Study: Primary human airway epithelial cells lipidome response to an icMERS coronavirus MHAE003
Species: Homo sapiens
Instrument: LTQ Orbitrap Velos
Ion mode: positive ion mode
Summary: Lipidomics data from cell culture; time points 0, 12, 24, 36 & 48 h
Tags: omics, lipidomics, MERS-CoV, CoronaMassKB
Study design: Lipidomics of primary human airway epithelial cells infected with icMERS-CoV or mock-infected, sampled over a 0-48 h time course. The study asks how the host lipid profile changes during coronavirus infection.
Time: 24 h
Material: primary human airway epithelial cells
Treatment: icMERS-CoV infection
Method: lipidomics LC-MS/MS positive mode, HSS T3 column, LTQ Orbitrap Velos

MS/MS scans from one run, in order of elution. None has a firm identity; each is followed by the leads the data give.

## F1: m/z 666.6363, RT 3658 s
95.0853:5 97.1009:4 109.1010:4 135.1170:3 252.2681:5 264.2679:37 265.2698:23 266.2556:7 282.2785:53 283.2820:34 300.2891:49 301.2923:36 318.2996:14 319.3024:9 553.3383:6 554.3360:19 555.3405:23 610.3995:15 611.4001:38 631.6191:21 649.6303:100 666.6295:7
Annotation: The ion is C42H84NO4+.

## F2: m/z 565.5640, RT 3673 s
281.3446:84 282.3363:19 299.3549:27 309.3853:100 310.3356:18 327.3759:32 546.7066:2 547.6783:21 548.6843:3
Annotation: The ion is C36H73N2O2+. This scan alone may not settle the call. Much of the strong signal is not assigned to this ion.

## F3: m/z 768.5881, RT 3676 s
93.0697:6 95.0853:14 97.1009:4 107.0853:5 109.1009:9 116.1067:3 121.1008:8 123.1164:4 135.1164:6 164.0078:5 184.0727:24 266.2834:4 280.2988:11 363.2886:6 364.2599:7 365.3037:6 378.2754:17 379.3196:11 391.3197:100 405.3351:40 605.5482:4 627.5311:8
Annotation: Best ion formula, uncertain: C44H83NO7P+. Class: Glycerophospholipids. (p = 0.83).
Peak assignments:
627.5311 = C41H71O4+ (loss of C3H12NO3P)
605.5482 = C39H73O4+ (loss of C5H10NO3P)
405.3351 = C26H45O3+
391.3197 = C25H43O3+
379.3196 = C24H43O3+
378.2754 = C19H41NO4P+
365.3037 = C23H41O3+
364.2599 = C18H39NO4P+
363.2886 = C23H39O3+
280.2988 = C19H38N+
266.2834 = C18H36N+
184.0727 = C5H15NO4P+
135.1164 = C10H15+
123.1164 = C9H15+
121.1008 = C9H13+
109.1009 = C8H13+
107.0853 = C8H11+
97.1009 = C7H13+
95.0853 = C7H11+
93.0697 = C7H9+

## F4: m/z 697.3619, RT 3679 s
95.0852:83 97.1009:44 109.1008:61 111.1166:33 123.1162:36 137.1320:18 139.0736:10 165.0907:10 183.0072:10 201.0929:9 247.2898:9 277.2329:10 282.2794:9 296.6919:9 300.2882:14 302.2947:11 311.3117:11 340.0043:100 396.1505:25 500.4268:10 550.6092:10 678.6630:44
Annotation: By mass alone: 137.1320 C10H17+, 123.1162 C9H15+, 111.1166 C8H15+, 109.1008 C8H13+, 97.1009 C7H13+, 95.0852 C7H11+.

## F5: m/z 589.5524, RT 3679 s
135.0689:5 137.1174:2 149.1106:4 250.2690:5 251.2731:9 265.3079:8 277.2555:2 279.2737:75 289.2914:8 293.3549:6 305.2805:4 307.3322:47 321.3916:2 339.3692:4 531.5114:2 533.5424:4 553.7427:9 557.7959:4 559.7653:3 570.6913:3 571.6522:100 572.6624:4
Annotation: The ion is C39H73O3+. This scan alone may not settle the call. Much of the strong signal is not assigned to this ion.

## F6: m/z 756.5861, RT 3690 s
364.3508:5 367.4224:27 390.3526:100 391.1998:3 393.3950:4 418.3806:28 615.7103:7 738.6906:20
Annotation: The ion is C43H83NO7P+. This scan alone may not settle the call.

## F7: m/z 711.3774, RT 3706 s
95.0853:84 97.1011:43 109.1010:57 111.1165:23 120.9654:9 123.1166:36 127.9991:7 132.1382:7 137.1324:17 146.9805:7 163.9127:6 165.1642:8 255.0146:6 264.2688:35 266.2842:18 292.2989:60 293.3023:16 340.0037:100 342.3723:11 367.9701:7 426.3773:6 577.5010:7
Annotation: By mass alone: 165.1642 C12H21+, 137.1324 C10H17+, 132.1382 C7H18NO+, 123.1166 C9H15+, 111.1165 C8H15+, 109.1010 C8H13+, 97.1011 C7H13+, 95.0853 C7H11+.

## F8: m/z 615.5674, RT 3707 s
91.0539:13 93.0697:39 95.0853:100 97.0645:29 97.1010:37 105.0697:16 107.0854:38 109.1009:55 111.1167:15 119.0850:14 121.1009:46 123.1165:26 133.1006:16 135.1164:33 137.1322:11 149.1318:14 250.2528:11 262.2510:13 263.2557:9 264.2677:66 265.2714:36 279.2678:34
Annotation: By mass alone: 149.1318 C11H17+, 137.1322 C10H17+, 135.1164 C10H15+, 133.1006 C10H13+, 123.1165 C9H15+, 121.1009 C9H13+, 119.0850 C9H11+, 111.1167 C8H15+, 109.1009 C8H13+, 107.0854 C8H11+, 105.0697 C8H9+, 97.1010 C7H13+, 95.0853 C7H11+, 93.0697 C7H9+, 91.0539 C7H7+. Formula candidates: C36H75N2O5+ (94% of fragment height).

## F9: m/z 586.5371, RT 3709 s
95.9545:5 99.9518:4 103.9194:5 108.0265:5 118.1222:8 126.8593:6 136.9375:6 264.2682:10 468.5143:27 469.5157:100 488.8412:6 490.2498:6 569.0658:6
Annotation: Best ion formula, uncertain: C35H72NO5+. This scan alone may not settle the call.

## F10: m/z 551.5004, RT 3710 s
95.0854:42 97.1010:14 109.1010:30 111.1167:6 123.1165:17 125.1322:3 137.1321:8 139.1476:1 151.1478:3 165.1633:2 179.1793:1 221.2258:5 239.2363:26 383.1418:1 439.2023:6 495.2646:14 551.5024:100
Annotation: The ion is C35H67O4+. (p = 1.00).
Peak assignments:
551.5024 = C35H67O4+ precursor
239.2363 = C16H31O+
221.2258 = C16H29+
165.1633 = C12H21+
151.1478 = C11H19+
137.1321 = C10H17+
125.1322 = C9H17+
123.1165 = C9H15+
111.1167 = C8H15+
109.1010 = C8H13+
97.1010 = C7H13+
95.0854 = C7H11+

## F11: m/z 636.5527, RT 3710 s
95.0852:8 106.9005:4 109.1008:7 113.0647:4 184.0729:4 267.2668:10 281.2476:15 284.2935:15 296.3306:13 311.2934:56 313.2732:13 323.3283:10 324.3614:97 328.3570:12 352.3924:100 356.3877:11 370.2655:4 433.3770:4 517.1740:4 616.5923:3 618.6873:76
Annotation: Best ion formula, uncertain: C39H74NO5+. (p = 0.54).
Peak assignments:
356.3877 = C23H50NO+
352.3924 = C24H50N+
328.3570 = C21H46NO+
324.3614 = C22H46N+
323.3283 = C22H43O+
313.2732 = C19H37O3+
311.2934 = C20H39O2+
296.3306 = C20H42N+
284.2935 = C18H38NO+
281.2476 = C18H33O2+
267.2668 = C18H35O+
109.1008 = C8H13+
95.0852 = C7H11+

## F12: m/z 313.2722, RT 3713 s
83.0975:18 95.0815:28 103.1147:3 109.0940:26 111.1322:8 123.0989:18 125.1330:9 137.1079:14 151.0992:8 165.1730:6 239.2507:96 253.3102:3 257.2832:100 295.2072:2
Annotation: The ion is C19H37O3+. This scan alone may not settle the call. Much of the strong signal is not assigned to this ion.

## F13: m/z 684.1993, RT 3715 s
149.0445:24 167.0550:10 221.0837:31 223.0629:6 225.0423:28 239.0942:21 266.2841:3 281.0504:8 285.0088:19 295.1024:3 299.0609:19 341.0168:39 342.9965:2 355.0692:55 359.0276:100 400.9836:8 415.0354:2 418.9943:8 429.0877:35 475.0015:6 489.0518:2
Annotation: Likely siloxane background ion. (p = 0.95)

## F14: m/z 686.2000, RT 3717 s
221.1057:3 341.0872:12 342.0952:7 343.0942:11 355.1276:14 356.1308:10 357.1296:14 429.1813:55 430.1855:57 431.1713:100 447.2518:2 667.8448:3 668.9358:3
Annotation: Likely siloxane background ion. This scan alone may not settle the call. (p = 0.93)

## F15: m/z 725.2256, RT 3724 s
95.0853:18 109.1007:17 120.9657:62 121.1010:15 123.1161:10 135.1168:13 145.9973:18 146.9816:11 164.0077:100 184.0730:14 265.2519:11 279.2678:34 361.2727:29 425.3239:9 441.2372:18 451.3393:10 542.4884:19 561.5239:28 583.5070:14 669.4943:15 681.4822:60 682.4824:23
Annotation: By mass alone: 135.1168 C10H15+, 123.1161 C9H15+, 121.1010 C9H13+, 109.1007 C8H13+, 95.0853 C7H11+.

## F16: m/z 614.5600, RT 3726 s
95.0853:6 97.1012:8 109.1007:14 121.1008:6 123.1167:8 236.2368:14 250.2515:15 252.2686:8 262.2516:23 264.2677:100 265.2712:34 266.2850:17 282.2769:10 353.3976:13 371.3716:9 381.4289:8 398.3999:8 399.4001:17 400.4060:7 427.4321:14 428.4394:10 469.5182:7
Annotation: By mass alone: 123.1167 C9H15+, 121.1008 C9H13+, 109.1007 C8H13+, 97.1012 C7H13+, 95.0853 C7H11+.

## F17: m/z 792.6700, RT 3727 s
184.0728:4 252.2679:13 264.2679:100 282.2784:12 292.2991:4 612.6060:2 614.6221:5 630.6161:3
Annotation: Probably HexCer 42:2;O2, C48H91NO8, as [M+H-H2O]+. (p = 0.82).
Peak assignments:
614.6221 = C42H80NO+ (loss of C6H10O6)
282.2784 = C18H36NO+
264.2679 = C18H34N+
252.2679 = C17H34N+

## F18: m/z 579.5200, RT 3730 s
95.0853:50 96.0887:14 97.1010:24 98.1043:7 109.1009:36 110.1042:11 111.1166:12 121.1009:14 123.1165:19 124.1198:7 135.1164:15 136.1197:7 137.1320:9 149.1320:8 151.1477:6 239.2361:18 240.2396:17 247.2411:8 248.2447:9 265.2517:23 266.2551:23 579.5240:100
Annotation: By mass alone: 151.1477 C11H19+, 149.1320 C11H17+, 137.1320 C10H17+, 135.1164 C10H15+, 123.1165 C9H15+, 121.1009 C9H13+, 111.1166 C8H15+, 109.1009 C8H13+, 97.1010 C7H13+, 95.0853 C7H11+.

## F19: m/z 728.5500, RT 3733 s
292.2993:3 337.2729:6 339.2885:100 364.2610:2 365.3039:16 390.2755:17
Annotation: Formula candidates: C37H78NO12+ (100% of fragment height).

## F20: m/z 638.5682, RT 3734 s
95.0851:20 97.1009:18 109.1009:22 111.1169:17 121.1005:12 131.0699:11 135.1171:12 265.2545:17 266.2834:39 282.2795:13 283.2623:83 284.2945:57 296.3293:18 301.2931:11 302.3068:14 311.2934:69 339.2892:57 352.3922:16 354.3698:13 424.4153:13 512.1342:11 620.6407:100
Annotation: The ion is C39H76NO5+. Class: Glycerolipids. (p = 1.00).
Peak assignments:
424.4153 = C27H54NO2+
352.3922 = C24H50N+
339.2892 = C21H39O3+
311.2934 = C20H39O2+
296.3293 = C20H42N+
284.2945 = C18H38NO+
283.2623 = C18H35O2+
282.2795 = C18H36NO+
266.2834 = C18H36N+
135.1171 = C10H15+
131.0699 = C6H11O3+
121.1005 = C9H13+
111.1169 = C8H15+
109.1009 = C8H13+
97.1009 = C7H13+
95.0851 = C7H11+

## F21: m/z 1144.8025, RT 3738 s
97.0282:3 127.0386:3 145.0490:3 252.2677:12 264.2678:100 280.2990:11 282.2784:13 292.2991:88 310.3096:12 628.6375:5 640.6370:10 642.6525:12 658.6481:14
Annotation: Best ion formula, uncertain: C62H114NO17+. (p = 0.76).
Peak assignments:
658.6481 = C44H84NO2+
642.6525 = C44H84NO+
640.6370 = C44H82NO+
310.3096 = C20H40NO+
292.2991 = C20H38N+
282.2784 = C18H36NO+
280.2990 = C19H38N+
264.2678 = C18H34N+
252.2677 = C17H34N+

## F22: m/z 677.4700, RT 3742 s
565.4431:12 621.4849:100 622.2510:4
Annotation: Formula candidates: C36H70O9P+ (75% of fragment height).
